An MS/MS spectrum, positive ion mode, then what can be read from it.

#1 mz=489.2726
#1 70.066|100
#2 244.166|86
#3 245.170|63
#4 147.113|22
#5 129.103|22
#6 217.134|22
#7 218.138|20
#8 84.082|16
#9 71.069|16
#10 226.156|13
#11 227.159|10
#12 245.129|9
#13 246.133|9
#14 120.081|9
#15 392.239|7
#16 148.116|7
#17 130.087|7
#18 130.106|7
Likely formula C25H36N4O6 ([M+H]+, ion C25H37N4O6+). A better scan would help confirm this. Confidence 0.72. Elutes at 371 s.
Peak assignments: 245.129 C14H17N2O2+; 244.166 C11H22N3O3+; 226.156 C11H20N3O2+; 217.134 C13H17N2O+; 147.113 C6H15N2O2+; 130.087 C6H12NO2+; 129.103 C6H13N2O+; 120.081 C8H10N+; 84.082 C5H10N+; 70.066 C4H8N+
Possible structures for C25H36N4O6 [M+H]+ (probability): CC(C)CC(N)C(=O)N1CCCC1C(=O)NC(Cc1ccc(O)cc1)C(=O)N1CCCC1C(=O)O 0.27; CCC(C)C(N)C(=O)N1CCCC1C(=O)NC(Cc1ccc(O)cc1)C(=O)N1CCCC1C(=O)O (in silico) 0.04; something else 0.69

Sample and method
Organism: Pseudomonas putida
Mass spectrometer: Q Exactive
Preparation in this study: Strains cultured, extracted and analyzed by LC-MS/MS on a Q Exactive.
Strain: NA-1
Project: Tiny Earth JGI strains Batch 1
Keywords: Tiny Earth, JGI, Antibiotic Discovery
MassIVE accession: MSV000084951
